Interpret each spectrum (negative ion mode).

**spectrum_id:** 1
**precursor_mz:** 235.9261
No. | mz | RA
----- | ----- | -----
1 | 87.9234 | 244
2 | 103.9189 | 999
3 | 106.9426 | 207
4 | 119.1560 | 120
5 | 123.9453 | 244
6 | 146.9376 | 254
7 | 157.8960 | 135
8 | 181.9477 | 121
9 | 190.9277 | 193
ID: Reads as inorganic or metal-containing ion. Confidence 0.80. RT 992 s. CE 25.

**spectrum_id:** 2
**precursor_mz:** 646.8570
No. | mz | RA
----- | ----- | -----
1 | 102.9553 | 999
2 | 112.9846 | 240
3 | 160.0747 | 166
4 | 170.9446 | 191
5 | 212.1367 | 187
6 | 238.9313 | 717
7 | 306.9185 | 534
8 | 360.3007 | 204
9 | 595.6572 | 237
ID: Reads as inorganic or metal-containing ion. Confidence 0.80. RT 992 s. CE 25.

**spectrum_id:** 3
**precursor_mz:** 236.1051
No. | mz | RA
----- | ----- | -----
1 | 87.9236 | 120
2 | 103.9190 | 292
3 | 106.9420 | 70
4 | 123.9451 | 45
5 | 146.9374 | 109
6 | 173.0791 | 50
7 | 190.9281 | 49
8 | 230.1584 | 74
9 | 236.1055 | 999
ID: Reads as inorganic or metal-containing ion. Confidence 0.80. The spectrum may be mixed. RT 990 s. CE 25.

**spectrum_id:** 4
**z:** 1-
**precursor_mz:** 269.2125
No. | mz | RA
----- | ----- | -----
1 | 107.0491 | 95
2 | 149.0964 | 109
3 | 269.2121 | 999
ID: Composition C16H29O3-; not identified further. This scan alone may not settle the call. RT 993 s. CE 25.

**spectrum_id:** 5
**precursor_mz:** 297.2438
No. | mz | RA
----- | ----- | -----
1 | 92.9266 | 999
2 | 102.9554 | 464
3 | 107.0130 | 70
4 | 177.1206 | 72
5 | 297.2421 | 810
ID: Tentative composition C18H33O3-. Much of the strong signal is not assigned to this ion. The spectrum may be mixed. RT 994 s. CE 25.

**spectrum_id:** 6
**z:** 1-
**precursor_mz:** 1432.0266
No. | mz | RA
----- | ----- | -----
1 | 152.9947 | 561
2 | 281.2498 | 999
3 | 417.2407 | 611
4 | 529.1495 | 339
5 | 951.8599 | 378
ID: Tentative composition C79H149O17P2-. RT 990 s. CE 25.

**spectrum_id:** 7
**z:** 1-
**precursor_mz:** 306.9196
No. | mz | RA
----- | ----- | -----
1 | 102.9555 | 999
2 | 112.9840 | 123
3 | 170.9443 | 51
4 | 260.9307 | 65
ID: Reads as inorganic or metal-containing ion. Confidence 0.80. RT 992 s. CE 25.

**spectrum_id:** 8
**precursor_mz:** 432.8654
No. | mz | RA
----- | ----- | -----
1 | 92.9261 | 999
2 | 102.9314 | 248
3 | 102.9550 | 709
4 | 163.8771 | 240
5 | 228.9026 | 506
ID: Reads as inorganic or metal-containing ion. Confidence 0.65. RT 992 s. CE 25.

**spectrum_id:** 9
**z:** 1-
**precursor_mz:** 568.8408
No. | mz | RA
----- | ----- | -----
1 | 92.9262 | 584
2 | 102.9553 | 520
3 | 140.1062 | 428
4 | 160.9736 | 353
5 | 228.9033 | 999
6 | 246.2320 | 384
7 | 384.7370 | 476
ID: Reads as inorganic or metal-containing ion. Confidence 0.65. RT 990 s. CE 25.

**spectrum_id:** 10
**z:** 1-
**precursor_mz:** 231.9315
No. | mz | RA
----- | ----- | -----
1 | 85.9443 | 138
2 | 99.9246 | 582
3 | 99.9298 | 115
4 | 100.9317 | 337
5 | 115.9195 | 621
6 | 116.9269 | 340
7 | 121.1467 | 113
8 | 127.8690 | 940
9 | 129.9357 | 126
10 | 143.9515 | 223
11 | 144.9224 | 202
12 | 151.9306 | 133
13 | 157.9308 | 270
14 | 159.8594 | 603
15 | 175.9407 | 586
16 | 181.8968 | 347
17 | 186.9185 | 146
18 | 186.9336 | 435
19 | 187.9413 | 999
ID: Reads as inorganic or metal-containing ion. Confidence 0.80. RT 993 s. CE 25.

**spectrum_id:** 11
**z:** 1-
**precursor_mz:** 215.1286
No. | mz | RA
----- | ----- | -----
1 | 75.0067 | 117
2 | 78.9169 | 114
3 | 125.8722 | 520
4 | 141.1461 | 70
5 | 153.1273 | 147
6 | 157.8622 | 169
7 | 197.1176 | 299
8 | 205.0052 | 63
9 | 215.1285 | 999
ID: Tentative composition C11H19O4-. This spectrum alone may not be enough to confirm it. RT 995 s. CE 25.

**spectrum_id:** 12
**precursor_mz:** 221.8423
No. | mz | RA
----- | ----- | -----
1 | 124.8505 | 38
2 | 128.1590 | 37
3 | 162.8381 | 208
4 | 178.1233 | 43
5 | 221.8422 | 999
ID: Reads as inorganic or metal-containing ion. Confidence 0.65. RT 990 s. CE 25.

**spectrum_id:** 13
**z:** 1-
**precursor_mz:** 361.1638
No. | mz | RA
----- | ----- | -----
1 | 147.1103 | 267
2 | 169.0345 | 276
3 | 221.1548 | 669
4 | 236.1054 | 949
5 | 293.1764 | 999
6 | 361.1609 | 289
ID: Likely formula C17H26O4 ([M-H+HCOONa]-, ion C18H26NaO6-). Another ion of the same compound would help confirm this. Confidence 0.75. RT 992 s. CE 25.
Annotated peaks: 361.1609: C18H26NaO6- precursor; 293.1764: C17H25O4- loss of CHNaO2; 236.1054: C13H16O4-•; 221.1548: C14H21O2-

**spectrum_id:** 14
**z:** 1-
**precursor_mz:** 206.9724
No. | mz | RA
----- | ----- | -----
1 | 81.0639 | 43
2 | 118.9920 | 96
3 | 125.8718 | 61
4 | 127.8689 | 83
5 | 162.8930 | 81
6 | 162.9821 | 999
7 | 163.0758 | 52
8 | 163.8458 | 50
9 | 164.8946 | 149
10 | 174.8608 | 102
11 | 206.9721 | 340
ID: Reads as inorganic or metal-containing ion. Confidence 0.80. RT 992 s. CE 25.

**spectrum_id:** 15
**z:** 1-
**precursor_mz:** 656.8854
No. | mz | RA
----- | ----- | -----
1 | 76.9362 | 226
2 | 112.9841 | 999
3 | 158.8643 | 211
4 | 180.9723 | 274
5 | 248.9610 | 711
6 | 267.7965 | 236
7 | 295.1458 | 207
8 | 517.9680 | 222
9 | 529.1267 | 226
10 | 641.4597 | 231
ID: Reads as inorganic or metal-containing ion. Confidence 0.80. RT 993 s. CE 25.

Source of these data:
Mass spectrometer: Thermo Q Exactive Orbitrap
Method: negative ion mode
Run type: pooled QC
Sample: sample source: Renal cancer cells (RCC4) Factor Value[Ion; chromatography: Reversed phase; ACQUITY UPLC CSH C18 (150 x 2.1mm,1.7um); material: Renal cancer cells (RCC4)
Title: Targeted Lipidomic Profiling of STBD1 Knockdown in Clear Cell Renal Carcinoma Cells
